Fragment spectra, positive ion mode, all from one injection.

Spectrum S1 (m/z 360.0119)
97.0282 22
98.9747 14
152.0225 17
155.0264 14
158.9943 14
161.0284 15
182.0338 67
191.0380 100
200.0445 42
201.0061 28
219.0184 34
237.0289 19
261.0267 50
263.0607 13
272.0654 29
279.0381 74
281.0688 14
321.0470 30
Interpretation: Fragments with one fitting formula: 97.0282 C5H5O2+. Retention 0.2 min.

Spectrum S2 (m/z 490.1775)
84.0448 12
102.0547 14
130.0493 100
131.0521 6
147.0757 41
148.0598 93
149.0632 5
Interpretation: Likely magnesium adduct ion: MgC17H30N4O11+. Retention 0.3 min.

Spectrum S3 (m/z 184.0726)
86.0987 11
91.0527 10
92.0577 6
95.0470 13
98.9844 100 H4O4P+
99.0185 7
104.1081 11
106.0623 8
107.0490 14
108.0803 7
115.9679 7
117.0606 8
119.0488 14
124.9991 84 C2H6O4P+
136.0779 9
143.0106 8
167.0693 11
184.0722 35 C5H15NO4P+ (precursor)
Interpretation: The ion is C5H15NO4P+. This scan alone may not settle the call. Retention 0.4 min.

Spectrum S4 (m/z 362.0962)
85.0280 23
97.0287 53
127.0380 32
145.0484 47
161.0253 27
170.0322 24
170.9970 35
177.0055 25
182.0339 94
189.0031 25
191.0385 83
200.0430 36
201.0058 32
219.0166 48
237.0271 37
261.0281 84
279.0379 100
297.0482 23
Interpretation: Neutral losses: C6H10O5 to 200.0430. Fragments with one fitting formula: 97.0287 C5H5O2+, 85.0280 C4H5O2+. Retention 0.4 min.

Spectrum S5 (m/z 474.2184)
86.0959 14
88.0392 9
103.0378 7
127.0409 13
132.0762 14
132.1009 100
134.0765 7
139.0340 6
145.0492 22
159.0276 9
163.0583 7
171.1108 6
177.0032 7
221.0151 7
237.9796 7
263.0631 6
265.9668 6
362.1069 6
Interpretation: Fragments with one fitting formula: 88.0392 C3H6NO2+, 86.0959 C5H12N+. Retention 0.4 min.

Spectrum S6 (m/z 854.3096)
138.0550 12 C7H8NO2+
144.0666 3
166.0845 6
167.0883 5
168.0657 11 C8H10NO3+
186.0753 21 C8H12NO4+
204.0858 92 C8H14NO5+
205.0875 7
365.1055 16 C14H21O11+
366.1396 36 C14H24NO10+
367.1407 8
511.1632 100 C20H31O15+
512.1802 30 C16H34NO17+
513.1948 7
Interpretation: Likely Glycan LNFP I, CC(=O)NC1C(OC2C(O)C(CO)OC(OC3C(CO)OC(O)C(O)C3O)C2O)OC(CO)C(O)C1OC1OC(CO)C(O)C(O)C1OC1OC(C)C(O)C(O)C1O or a close isomer (C32H55NO25, [M+H]+). This scan alone may not settle the call. Retention 0.5 min.
Chance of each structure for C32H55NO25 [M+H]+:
  0.04 CC(=O)NC1C(OC2C(CO)OC(OC3C(CO)OC(O)C(O)C3O)C(O)C2O)OC(CO)C(OC2OC(CO)C(O)C(O)C2O)C1OC1OC(C)C(O)C(O)C1O
  0.04 Glycan LNFP III, CC(=O)NC1C(OC2C(O)C(CO)OC(OC3C(CO)OC(O)C(O)C3O)C2O)OC(CO)C(OC2OC(CO)C(O)C(O)C2O)C1OC1OC(C)C(O)C(O)C1O
  0.03 Glycan LNFP I, CC(=O)NC1C(OC2C(O)C(CO)OC(OC3C(CO)OC(O)C(O)C3O)C2O)OC(CO)C(O)C1OC1OC(CO)C(O)C(O)C1OC1OC(C)C(O)C(O)C1O
  0.03 Lacto-N-fucopentaose-2, CC(=O)NC1C(OC2C(O)C(CO)OC(OC(C(O)CO)C(O)C(O)C=O)C2O)OC(CO)C(OC2OC(C)C(O)C(O)C2O)C1OC1OC(CO)C(O)C(O)C1O
  0.03 CC(=O)NC1C(OC2C(O)C(CO)OC(OC3C(CO)OC(O)C(O)C3O)C2O)OC(CO)C(OC2OC(C)C(O)C(O)C2O)C1OC1OC(CO)C(O)C(O)C1O
  0.83 other

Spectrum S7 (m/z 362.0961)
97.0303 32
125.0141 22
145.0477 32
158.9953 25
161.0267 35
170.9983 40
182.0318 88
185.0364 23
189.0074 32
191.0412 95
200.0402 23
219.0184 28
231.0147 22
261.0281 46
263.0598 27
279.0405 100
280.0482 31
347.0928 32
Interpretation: Neutral losses: C6H12O6 to 182.0318. Retention 0.9 min.

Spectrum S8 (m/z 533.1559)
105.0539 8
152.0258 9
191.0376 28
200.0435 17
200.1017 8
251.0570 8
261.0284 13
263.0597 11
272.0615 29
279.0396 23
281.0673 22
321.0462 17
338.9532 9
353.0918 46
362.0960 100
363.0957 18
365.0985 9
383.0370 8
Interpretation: Neutral losses: C6H12O6 to 353.0918. Fragments with one fitting formula: 105.0539 C4H9O3+. Retention 0.9 min.

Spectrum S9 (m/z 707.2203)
138.0534 14
168.0620 8
365.1015 100 C21H17O6+
366.1053 15
394.9771 8 C4H11O21+
405.0056 6
427.0696 6 C12H20NaO15+
429.3140 6
449.4209 6
455.9518 8
460.4897 6
481.0486 7 C9H21O22+
529.8746 9
564.9630 6
638.0155 7
644.0159 10
650.8280 7
678.1094 6
Interpretation: Best ion formula, uncertain: C24H44NaO22+. This scan alone may not settle the call. Retention 1.3 min.

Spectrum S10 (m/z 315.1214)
99.0392 6
105.0336 30 C7H5O+ benzoyl
140.0020 6
149.0587 100 C9H9O2+ (piece *CCOC(=O)c1ccccc1)
150.0653 21
181.0410 10
188.9228 6
189.0316 5
204.9523 7
207.1344 5
213.9113 7
215.8885 6
Interpretation: [M+H]+ of C18H18O5, probably Diethylene glycol dibenzoate, O=C(OCCOCCOC(=O)c1ccccc1)c1ccccc1. This scan alone may not settle the call. Retention 1.4 min.
Chance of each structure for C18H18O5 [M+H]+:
  0.86 Diethylene glycol dibenzoate, O=C(OCCOCCOC(=O)c1ccccc1)c1ccccc1
  0.14 other

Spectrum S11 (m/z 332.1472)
105.0347 20
107.0346 5
149.0593 100 C9H9O2+
150.0596 11
156.9611 6
176.9219 7
208.9948 5
257.8389 7
262.8905 6
273.8419 6
297.1772 7
330.1979 5
Interpretation: [M+NH4]+ of C18H18O5; best candidate, uncertain: Diethylene glycol dibenzoate, O=C(OCCOCCOC(=O)c1ccccc1)c1ccccc1. This scan alone may not settle the call. Retention 1.9 min.
Chance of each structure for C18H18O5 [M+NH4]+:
  0.60 Diethylene glycol dibenzoate, O=C(OCCOCCOC(=O)c1ccccc1)c1ccccc1
  0.40 other

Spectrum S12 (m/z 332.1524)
100.9905 7
105.0333 45 C7H5O+
143.0889 9 C8H15S+
149.0078 6
149.0591 100 C9H9O2+
150.0590 11
173.8892 5
175.0491 5
184.9275 8
194.9497 6
214.9118 6
230.9296 6
242.9558 5
261.1361 5
268.9539 8
274.8580 5
313.2032 6
315.1942 7
Interpretation: Best ion formula, uncertain: C15H26NO5S+. Retention 2.1 min.

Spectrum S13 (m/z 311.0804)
92.0495 7 C6H6N+ (piece *c1ccc(N)cc1)
108.0439 37 C6H6NO+
109.0465 4
110.0608 4
127.0470 4
141.0528 6
154.0603 11 C6H8N3O2+ (piece *Nc1cc(OC)nc(OC)n1)
155.0675 5
156.0101 26 C6H6NO2S+ (piece *S(=O)(=O)c1ccc(N)cc1)
156.0763 100 C6H10N3O2+ (piece *Nc1cc(OC)nc(OC)n1)
157.0776 8
173.0581 16 C9H7N3O+•
218.0223 14 C6H8N3O4S+ (piece *S(=O)(=O)Nc1cc(OC)nc(OC)n1)
230.0795 5
245.1031 17 C12H13N4O2+
246.1074 4
311.0815 16 C12H15N4O4S+ (precursor)
Interpretation: [M+H]+ of C12H14N4O4S, probably Sulfadimethoxine, COc1cc(NS(=O)(=O)c2ccc(N)cc2)nc(OC)n1. Retention 3.8 min.
Chance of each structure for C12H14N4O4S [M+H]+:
  0.78 Sulfadimethoxine, COc1cc(NS(=O)(=O)c2ccc(N)cc2)nc(OC)n1
  0.09 sulphamoprine, COc1cc(OC)nc(NS(=O)(=O)c2ccc(N)cc2)n1
  0.05 Sulfadoxine, COc1ncnc(NS(=O)(=O)c2ccc(N)cc2)c1OC
  0.08 other

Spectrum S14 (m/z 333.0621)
105.0331 35 C7H5O+
149.0580 100 C7H7N3O+•
150.0626 8
158.0123 6
167.0281 9
184.0176 6 C6H6N3O2S+
191.0366 8
231.0128 7 C7H4N4NaO4+
231.9246 5
247.0843 11
248.0873 8
249.8790 5
258.8740 6
295.9004 5
313.0328 7
319.8825 6
331.2097 27
333.0615 25 C12H14N4NaO4S+ (precursor)
Interpretation: [M+Na]+ of C12H14N4O4S; best candidate, uncertain: Sulfadimethoxine, COc1cc(NS(=O)(=O)c2ccc(N)cc2)nc(OC)n1. This ion alone may not settle the call. Retention 3.8 min.

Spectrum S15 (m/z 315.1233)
105.0332 42 C7H5O+
106.0470 6
124.9378 6
130.0482 6
144.9136 6
149.0176 9
149.0594 100 C9H9O2+
150.0628 24
155.0222 6
216.9235 9
224.9984 6
230.9335 6
232.9139 6
233.0351 6
259.1199 9
268.1676 6
313.1873 8
Interpretation: Tentatively Diethylene glycol dibenzoate, O=C(OCCOCCOC(=O)c1ccccc1)c1ccccc1 or a related isomer (C18H18O5, [M+H]+). This scan alone may not settle the call. Retention 4.1 min.
Chance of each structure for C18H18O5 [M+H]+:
  0.47 Diethylene glycol dibenzoate, O=C(OCCOCCOC(=O)c1ccccc1)c1ccccc1
  0.53 other

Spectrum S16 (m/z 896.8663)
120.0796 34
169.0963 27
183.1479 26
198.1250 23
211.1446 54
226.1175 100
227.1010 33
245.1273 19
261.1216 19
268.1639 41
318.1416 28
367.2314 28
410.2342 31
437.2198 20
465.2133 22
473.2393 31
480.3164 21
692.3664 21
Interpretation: Fragments with one fitting formula: 120.0796 C8H10N+. Often a marker: 120.0796 (phenylalanine immonium); isomers are possible. Retention 4.7 min.

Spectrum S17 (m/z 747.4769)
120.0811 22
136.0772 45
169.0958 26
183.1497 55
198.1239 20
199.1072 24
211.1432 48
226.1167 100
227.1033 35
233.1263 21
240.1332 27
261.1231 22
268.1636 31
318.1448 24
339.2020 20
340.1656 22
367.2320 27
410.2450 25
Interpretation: Fragments with one fitting formula: 120.0811 C8H10N+. Often a marker: 120.0811 (phenylalanine immonium); isomers are possible. Retention 4.7 min.

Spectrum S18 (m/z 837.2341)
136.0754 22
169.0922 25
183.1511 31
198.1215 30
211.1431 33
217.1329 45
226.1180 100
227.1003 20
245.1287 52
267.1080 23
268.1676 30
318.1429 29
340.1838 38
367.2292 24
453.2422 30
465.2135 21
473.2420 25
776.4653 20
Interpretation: Fragments with one fitting formula: 136.0754 C8H10NO+. Often a marker: 136.0754 (tyrosine immonium); isomers are possible. Retention 4.7 min.

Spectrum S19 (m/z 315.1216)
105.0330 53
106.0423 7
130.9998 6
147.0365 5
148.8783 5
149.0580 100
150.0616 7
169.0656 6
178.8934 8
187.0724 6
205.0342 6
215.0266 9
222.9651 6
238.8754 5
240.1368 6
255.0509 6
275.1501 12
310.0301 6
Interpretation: Best ion formula, uncertain: C18H19O5+. This scan alone may not settle the call. Some main peaks are unassigned, so the spectrum may be mixed. Retention 4.8 min.

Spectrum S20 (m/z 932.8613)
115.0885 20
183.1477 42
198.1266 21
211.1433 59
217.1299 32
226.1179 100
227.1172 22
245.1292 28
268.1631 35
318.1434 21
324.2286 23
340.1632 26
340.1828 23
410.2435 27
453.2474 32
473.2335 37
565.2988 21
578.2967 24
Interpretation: Best ion formula, uncertain: C59H114NO6+. This scan alone may not settle the call. Retention 4.9 min.

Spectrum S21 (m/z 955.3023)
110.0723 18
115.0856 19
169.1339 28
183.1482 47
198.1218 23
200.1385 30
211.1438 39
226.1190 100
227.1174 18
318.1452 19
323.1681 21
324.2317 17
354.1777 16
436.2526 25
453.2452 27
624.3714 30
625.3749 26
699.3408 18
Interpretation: Fragments with one fitting formula: 169.1339 C9H17N2O+, 115.0856 C5H11N2O+. Retention 5.0 min.

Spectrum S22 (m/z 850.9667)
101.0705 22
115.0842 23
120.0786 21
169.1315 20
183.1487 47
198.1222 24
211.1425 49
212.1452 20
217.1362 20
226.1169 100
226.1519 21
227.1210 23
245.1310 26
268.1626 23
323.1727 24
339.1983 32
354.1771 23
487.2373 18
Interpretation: Fragments with one fitting formula: 101.0705 C4H9N2O+. Retention 5.1 min.

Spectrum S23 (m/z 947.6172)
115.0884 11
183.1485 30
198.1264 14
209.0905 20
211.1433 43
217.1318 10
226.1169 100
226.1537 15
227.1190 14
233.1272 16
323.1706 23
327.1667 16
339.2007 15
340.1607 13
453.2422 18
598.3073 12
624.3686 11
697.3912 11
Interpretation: Unassigned. Retention 5.1 min.

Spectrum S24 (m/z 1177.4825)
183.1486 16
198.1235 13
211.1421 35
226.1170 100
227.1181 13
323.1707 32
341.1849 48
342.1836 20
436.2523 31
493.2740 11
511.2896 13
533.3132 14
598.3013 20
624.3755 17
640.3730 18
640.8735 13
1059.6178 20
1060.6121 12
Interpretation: No confident match or formula. Retention 5.1 min.

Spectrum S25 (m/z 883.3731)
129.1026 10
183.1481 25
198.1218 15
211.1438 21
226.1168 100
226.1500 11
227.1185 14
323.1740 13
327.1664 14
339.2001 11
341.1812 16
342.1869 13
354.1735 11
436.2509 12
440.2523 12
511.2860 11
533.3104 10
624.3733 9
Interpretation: Fragments with one fitting formula: 129.1026 C6H13N2O+. Retention 5.1 min.

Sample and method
Source: Homo sapiens
Mass spectrometer: maXis
Run details: clinical group: healthy; method: positive ESI, C18 RP-UPLC, maXis Impact, 5 uL injection; extract: methanol-water (4:1); material: breast milk
